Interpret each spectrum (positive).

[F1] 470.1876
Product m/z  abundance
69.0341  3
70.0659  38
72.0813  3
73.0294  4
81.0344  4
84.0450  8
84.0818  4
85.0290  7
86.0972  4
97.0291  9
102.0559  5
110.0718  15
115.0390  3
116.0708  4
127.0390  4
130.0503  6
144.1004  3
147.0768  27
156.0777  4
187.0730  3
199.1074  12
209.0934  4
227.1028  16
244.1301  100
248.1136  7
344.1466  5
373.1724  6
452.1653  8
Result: Small ions: 147.0768 C5H11N2O3+, 130.0503 C5H8NO3+, 110.0718 C5H8N3+, 102.0559 C4H8NO2+, 97.0291 C5H5O2+, 85.0290 C4H5O2+, 84.0450 C4H6NO+, 70.0659 C4H8N+. Elutes at 286 s.

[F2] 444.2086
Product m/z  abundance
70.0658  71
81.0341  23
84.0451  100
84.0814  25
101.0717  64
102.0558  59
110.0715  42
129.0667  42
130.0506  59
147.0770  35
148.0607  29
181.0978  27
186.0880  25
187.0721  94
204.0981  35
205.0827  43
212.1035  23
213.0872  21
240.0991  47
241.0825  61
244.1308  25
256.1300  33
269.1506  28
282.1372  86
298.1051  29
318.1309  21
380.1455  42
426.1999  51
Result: Best ion formula, uncertain: C18H30N5O8+. Estimated probability 0.80. Elutes at 287 s.
Peak formulas, by exact mass: 70.0658 C4H8N+ | 81.0341 C5H5O+ | 84.0451 C4H6NO+ | 84.0814 C5H10N+ | 101.0717 C4H9N2O+ | 102.0558 C4H8NO2+ | 110.0715 C5H8N3+ | 129.0667 C5H9N2O2+ | 130.0506 C5H8NO3+ | 147.0770 C5H11N2O3+ | 148.0607 C5H10NO4+ | 181.0978 C9H13N2O2+ | 186.0880 C7H12N3O3+ | 187.0721 C7H11N2O4+ | 204.0981 C7H14N3O4+ | 205.0827 C7H13N2O5+ | 212.1035 C9H14N3O3+ | 213.0872 C9H13N2O4+ | 240.0991 C10H14N3O4+ | 241.0825 C10H13N2O5+ | 244.1308 C10H18N3O4+ | 256.1300 C11H18N3O4+ | 269.1506 C13H21N2O4+ | 282.1372 C15H16N5O+ | 298.1051 C12H16N3O6+ | 318.1309 C12H20N3O7+ | 426.1999 C18H28N5O7+

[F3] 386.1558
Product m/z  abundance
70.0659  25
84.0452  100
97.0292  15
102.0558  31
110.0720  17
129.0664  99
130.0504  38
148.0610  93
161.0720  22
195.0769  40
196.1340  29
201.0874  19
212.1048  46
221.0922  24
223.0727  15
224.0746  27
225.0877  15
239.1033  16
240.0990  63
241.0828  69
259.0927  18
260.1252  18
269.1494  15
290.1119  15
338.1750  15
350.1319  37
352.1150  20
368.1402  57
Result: Neutral losses: C6H10O4 to 240.0990. Small ions: 130.0504 C5H8NO3+, 129.0664 C5H9N2O2+, 110.0720 C5H8N3+, 102.0558 C4H8NO2+, 97.0292 C5H5O2+, 84.0452 C4H6NO+, 70.0659 C4H8N+. Tentative formulas, best first: C16H24N3O8+ (81% of fragment height). Elutes at 288 s.

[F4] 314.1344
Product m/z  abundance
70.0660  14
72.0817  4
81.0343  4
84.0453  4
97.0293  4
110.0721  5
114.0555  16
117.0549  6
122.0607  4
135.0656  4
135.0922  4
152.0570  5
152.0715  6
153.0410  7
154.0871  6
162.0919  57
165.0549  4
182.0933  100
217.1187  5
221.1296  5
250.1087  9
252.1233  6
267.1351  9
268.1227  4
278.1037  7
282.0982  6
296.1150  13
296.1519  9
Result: Neutral losses: C5H8O4 to 182.0933. Small ions: 154.0871 C8H12NO2+, 152.0715 C8H10NO2+, 117.0549 C5H9O3+, 114.0555 C5H8NO2+, 70.0660 C4H8N+. Tentative formulas, best first: C13H20N3O6+ (79% of fragment height). Elutes at 288 s.

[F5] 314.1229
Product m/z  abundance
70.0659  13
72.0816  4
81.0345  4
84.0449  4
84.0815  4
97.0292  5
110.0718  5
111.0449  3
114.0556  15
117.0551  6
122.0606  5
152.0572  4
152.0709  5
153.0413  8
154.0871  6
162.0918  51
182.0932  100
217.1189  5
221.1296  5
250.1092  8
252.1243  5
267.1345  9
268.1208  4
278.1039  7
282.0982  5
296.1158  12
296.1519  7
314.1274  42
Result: Best ion formula, uncertain: C14H20NO7+. Another ion of the same compound would help confirm this. Elutes at 288 s.

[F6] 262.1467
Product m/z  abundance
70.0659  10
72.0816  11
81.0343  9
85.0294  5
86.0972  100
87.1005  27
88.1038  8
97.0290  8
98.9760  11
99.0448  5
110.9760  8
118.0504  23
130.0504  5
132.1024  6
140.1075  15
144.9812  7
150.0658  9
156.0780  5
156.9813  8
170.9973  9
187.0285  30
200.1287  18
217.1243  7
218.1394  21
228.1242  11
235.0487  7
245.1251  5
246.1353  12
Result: Best ion formula, uncertain: C12H24NO3S+. The call may need more than this one scan. Estimated probability 0.59. Elutes at 287 s.
Peak formulas, by exact mass: 70.0659 C4H8N+ | 72.0816 C4H10N+ | 81.0343 C5H5O+ | 85.0294 C4H5O2+ | 86.0972 C5H12N+ | 97.0290 C5H5O2+ | 99.0448 C5H7O2+ | 118.0504 C4H8NO3+ | 130.0504 C5H8NO3+ | 132.1024 C6H14NO2+ | 140.1075 C8H14NO+ | 200.1287 C10H18NO3+

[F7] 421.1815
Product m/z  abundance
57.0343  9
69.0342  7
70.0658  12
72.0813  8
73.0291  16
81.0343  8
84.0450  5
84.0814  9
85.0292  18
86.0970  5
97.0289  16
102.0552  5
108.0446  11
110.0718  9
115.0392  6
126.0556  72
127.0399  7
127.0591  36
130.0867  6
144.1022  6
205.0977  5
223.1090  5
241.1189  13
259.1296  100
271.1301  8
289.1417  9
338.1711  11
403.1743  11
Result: Ion C17H29N2O10+, likely [M+H]+ of C17H28N2O10; structure open. Estimated probability 0.89. Elutes at 286 s.
Peak formulas, by exact mass: 57.0343 C3H5O+ | 69.0342 C4H5O+ | 70.0658 C4H8N+ | 72.0813 C4H10N+ | 73.0291 C3H5O2+ | 81.0343 C5H5O+ | 84.0450 C4H6NO+ | 84.0814 C5H10N+ | 85.0292 C4H5O2+ | 86.0970 C5H12N+ | 97.0289 C5H5O2+ | 102.0552 C4H8NO2+ | 108.0446 C6H6NO+ | 115.0392 C5H7O3+ | 126.0556 C6H8NO2+ | 127.0399 C6H7O3+ | 130.0867 C6H12NO2+ | 144.1022 C7H14NO2+ | 205.0977 C11H13N2O2+ | 223.1090 C11H15N2O3+ | 241.1189 C11H17N2O4+ | 259.1296 C11H19N2O5+ | 271.1301 C12H19N2O5+ | 289.1417 C12H21N2O6+ | 403.1743 C17H27N2O9+

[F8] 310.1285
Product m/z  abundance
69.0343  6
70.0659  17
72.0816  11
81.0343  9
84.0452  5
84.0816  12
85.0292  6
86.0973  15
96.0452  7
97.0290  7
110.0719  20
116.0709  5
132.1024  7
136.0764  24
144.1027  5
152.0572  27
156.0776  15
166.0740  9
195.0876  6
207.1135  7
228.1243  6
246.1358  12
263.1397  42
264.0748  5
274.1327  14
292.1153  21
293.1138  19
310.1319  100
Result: Small ions: 156.0776 C6H10N3O2+, 144.1027 C7H14NO2+, 136.0764 C8H10NO+, 132.1024 C6H14NO2+, 116.0709 C5H10NO2+, 110.0719 C5H8N3+, 97.0290 C5H5O2+, 96.0452 C5H6NO+, 86.0973 C5H12N+, 85.0292 C4H5O2+, 84.0816 C5H10N+, 84.0452 C4H6NO+, 81.0343 C5H5O+, 72.0816 C4H10N+, 70.0659 C4H8N+, 69.0343 C4H5O+. Elutes at 288 s.

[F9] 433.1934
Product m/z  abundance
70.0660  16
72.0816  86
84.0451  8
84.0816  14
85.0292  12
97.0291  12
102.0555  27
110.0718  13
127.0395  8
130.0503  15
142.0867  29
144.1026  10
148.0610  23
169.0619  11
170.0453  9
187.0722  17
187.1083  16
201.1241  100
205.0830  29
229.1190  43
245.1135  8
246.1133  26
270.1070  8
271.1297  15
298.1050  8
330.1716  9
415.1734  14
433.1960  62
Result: Best ion formula, uncertain: C17H29N4O9+. A better scan would help confirm this. Estimated probability 0.72. Elutes at 288 s.
Peak formulas, by exact mass: 70.0660 C4H8N+ | 72.0816 C4H10N+ | 84.0451 C4H6NO+ | 84.0816 C5H10N+ | 85.0292 C4H5O2+ | 97.0291 C5H5O2+ | 102.0555 C4H8NO2+ | 110.0718 C5H8N3+ | 127.0395 C6H7O3+ | 130.0503 C5H8NO3+ | 142.0867 C7H12NO2+ | 144.1026 C7H14NO2+ | 148.0610 C5H10NO4+ | 169.0619 C7H9N2O3+ | 170.0453 C7H8NO4+ | 187.0722 C7H11N2O4+ | 187.1083 C8H15N2O3+ | 201.1241 C9H17N2O3+ | 205.0830 C7H13N2O5+ | 229.1190 C10H17N2O4+ | 245.1135 C10H17N2O5+ | 246.1133 C14H16NO3+ | 271.1297 C12H19N2O5+ | 298.1050 C12H16N3O6+ | 433.1960 C17H29N4O9+ (precursor)

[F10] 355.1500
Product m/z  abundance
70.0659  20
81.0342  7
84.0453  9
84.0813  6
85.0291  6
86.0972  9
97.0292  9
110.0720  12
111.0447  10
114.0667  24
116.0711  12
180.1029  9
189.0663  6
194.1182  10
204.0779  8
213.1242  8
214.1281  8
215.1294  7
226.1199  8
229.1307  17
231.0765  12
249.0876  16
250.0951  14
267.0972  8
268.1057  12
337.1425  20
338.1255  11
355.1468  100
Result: Neutral losses: NH3 to 338.1255. Small ions: 116.0711 C5H10NO2+, 114.0667 C4H8N3O+, 111.0447 C6H7O2+, 110.0720 C5H8N3+, 97.0292 C5H5O2+, 86.0972 C5H12N+, 85.0291 C4H5O2+, 84.0813 C5H10N+, 84.0453 C4H6NO+, 81.0342 C5H5O+, 70.0659 C4H8N+. Tentative formulas, best first: C17H19N6O3+ (91% of fragment height). Elutes at 288 s.

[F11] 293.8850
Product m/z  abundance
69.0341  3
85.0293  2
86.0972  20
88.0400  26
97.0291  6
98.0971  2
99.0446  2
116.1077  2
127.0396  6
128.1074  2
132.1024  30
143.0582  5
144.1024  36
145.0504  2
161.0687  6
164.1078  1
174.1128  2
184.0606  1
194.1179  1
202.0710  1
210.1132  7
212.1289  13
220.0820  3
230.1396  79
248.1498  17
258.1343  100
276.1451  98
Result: Small ions: 88.0400 C3H6NO2+, 86.0972 C5H12N+. Elutes at 287 s.

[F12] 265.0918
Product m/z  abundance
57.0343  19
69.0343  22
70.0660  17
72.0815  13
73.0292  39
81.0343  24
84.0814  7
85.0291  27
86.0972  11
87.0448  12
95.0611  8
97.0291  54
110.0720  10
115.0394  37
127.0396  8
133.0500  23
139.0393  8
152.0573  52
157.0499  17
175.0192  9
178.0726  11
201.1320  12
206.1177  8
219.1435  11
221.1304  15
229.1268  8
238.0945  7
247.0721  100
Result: Neutral losses: C5H8O4 to 133.0500, C6H12O6 to 85.0291. Small ions: 127.0396 C6H7O3+, 115.0394 C5H7O3+, 110.0720 C5H8N3+, 97.0291 C5H5O2+, 95.0611 C5H7N2+, 87.0448 C4H7O2+, 86.0972 C5H12N+, 85.0291 C4H5O2+, 84.0814 C5H10N+, 81.0343 C5H5O+, 73.0292 C3H5O2+, 72.0815 C4H10N+, 70.0660 C4H8N+, 69.0343 C4H5O+, 57.0343 C3H5O+. Elutes at 287 s.

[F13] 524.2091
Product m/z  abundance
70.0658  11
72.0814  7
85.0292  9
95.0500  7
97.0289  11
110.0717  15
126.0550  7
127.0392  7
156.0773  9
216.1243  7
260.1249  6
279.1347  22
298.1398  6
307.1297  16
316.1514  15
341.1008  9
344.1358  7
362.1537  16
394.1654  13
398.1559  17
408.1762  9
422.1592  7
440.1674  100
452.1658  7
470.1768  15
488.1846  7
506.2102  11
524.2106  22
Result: Small ions: 156.0773 C6H10N3O2+, 127.0392 C6H7O3+, 110.0717 C5H8N3+, 97.0289 C5H5O2+, 95.0500 C6H7O+, 85.0292 C4H5O2+, 72.0814 C4H10N+, 70.0658 C4H8N+. Elutes at 286 s.

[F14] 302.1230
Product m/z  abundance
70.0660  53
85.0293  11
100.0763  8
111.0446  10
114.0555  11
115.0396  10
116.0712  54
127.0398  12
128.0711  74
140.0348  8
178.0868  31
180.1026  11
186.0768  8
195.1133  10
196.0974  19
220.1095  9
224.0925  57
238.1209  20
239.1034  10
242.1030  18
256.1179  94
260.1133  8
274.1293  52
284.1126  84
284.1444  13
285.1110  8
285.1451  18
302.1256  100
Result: Composition C13H20NO7+; not identified further. Class: Carboxylic acids and derivatives. Estimated probability 0.99. Elutes at 286 s.
Peak formulas, by exact mass: 70.0660 C4H8N+ | 85.0293 C4H5O2+ | 100.0763 C5H10NO+ | 111.0446 C6H7O2+ | 114.0555 C5H8NO2+ | 115.0396 C5H7O3+ | 116.0712 C5H10NO2+ | 127.0398 C6H7O3+ | 128.0711 C6H10NO2+ | 140.0348 C6H6NO3+ | 178.0868 C10H12NO2+ | 180.1026 C10H14NO2+ | 186.0768 C8H12NO4+ | 196.0974 C10H14NO3+ | 224.0925 C11H14NO4+ | 242.1030 C11H16NO5+ | 260.1133 C11H18NO6+ | 274.1293 C12H20NO6+ | 302.1256 C13H20NO7+ (precursor)

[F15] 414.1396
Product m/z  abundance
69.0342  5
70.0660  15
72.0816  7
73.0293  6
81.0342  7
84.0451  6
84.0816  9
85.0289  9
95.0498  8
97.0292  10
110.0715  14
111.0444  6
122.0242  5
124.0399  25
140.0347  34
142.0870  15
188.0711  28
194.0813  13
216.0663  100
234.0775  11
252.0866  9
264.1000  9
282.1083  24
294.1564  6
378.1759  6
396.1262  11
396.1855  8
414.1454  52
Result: Neutral losses: C6H12O6 to 234.0775. Small ions: 142.0870 C7H12NO2+, 140.0347 C6H6NO3+, 124.0399 C6H6NO2+, 111.0444 C6H7O2+, 110.0715 C5H8N3+, 97.0292 C5H5O2+, 95.0498 C6H7O+, 85.0289 C4H5O2+, 84.0816 C5H10N+, 84.0451 C4H6NO+, 81.0342 C5H5O+, 73.0293 C3H5O2+, 72.0816 C4H10N+, 70.0660 C4H8N+, 69.0342 C4H5O+. Elutes at 288 s.

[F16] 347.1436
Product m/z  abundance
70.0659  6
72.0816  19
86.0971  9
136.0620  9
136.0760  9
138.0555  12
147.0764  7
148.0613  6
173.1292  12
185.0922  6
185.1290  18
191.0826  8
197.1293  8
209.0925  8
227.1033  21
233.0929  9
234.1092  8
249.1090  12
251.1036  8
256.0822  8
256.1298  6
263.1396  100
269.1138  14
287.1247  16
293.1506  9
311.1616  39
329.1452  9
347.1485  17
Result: Neutral losses: C2H4O2 to 287.1247. Small ions: 173.1292 C8H17N2O2+, 148.0613 C5H10NO4+, 138.0555 C7H8NO2+, 136.0760 C8H10NO+, 86.0971 C5H12N+, 72.0816 C4H10N+, 70.0659 C4H8N+. Elutes at 286 s.

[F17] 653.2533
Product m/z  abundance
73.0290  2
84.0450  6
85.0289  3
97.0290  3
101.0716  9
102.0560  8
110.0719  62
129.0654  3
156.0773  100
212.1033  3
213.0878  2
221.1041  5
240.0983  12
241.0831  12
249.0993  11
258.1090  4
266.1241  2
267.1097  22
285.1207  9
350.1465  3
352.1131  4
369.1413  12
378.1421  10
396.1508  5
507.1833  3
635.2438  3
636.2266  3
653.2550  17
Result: Best ion formula, uncertain: C26H37N8O12+. Estimated probability 0.88. Elutes at 288 s.
Peak formulas, by exact mass: 84.0450 C4H6NO+ | 101.0716 C4H9N2O+ | 102.0560 C4H8NO2+ | 110.0719 C5H8N3+ | 156.0773 C6H10N3O2+ | 221.1041 C10H13N4O2+ | 240.0983 C10H14N3O4+ | 241.0831 C10H13N2O5+ | 249.0993 C11H13N4O3+ | 258.1090 C10H16N3O5+ | 285.1207 C11H17N4O5+ | 653.2550 C26H37N8O12+ (precursor)

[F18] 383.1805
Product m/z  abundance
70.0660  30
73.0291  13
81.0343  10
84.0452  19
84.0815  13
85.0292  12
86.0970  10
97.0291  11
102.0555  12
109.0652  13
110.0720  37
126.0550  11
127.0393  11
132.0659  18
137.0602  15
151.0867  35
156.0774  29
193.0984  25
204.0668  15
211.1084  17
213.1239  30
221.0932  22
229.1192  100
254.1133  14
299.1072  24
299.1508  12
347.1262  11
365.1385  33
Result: Best ion formula, uncertain: C18H27N2O7+. Estimated probability 0.56. Elutes at 286 s.
Peak formulas, by exact mass: 70.0660 C4H8N+ | 73.0291 C3H5O2+ | 81.0343 C5H5O+ | 84.0452 C4H6NO+ | 84.0815 C5H10N+ | 85.0292 C4H5O2+ | 86.0970 C5H12N+ | 97.0291 C5H5O2+ | 102.0555 C4H8NO2+ | 109.0652 C7H9O+ | 126.0550 C6H8NO2+ | 127.0393 C6H7O3+ | 132.0659 C5H10NO3+ | 137.0602 C8H9O2+ | 151.0867 C8H11N2O+ | 193.0984 C10H13N2O2+ | 204.0668 C11H10NO3+ | 211.1084 C10H15N2O3+ | 213.1239 C10H17N2O3+ | 221.0932 C11H13N2O3+ | 229.1192 C10H17N2O4+ | 299.1508 C15H23O6+

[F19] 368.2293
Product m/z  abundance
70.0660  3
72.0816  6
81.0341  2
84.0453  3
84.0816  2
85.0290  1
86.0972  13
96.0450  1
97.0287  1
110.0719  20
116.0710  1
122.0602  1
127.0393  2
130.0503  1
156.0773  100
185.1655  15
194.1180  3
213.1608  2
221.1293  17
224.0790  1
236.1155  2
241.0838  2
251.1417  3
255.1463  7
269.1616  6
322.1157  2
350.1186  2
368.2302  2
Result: Ion C17H30N5O4+, likely [M+H]+ of C17H29N5O4; structure open. Class: Polypeptides. Estimated probability 0.93. Elutes at 287 s.
Chance of each structure for C17H29N5O4 [M+H]+: CCC(C)C(N)C(=O)NC(C(=O)NC(Cc1cnc[nH]1)C(=O)O)C(C)C (0.30) | CC(C)CC(N)C(=O)NC(C(=O)NC(Cc1cnc[nH]1)C(=O)O)C(C)C (0.03) | other (0.67)
Peak formulas, by exact mass: 72.0816 C4H10N+ | 86.0972 C5H12N+ | 110.0719 C5H8N3+ | 156.0773 C6H10N3O2+ | 185.1655 C10H21N2O+ | 221.1293 C12H17N2O2+ | 255.1463 C11H19N4O3+ | 269.1616 C12H21N4O3+ | 368.2302 C17H30N5O4+ (precursor)

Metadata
Source given for the study: cereal vinegar sediment (food)
Acquired on: Q Exactive HF-X
Study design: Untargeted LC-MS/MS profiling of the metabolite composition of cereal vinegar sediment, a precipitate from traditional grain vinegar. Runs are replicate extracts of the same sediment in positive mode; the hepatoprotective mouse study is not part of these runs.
Material: cereal vinegar sediment
Extract: 80% methanol
Method: positive mode, HSS T3, Q Exactive HF-X
Study: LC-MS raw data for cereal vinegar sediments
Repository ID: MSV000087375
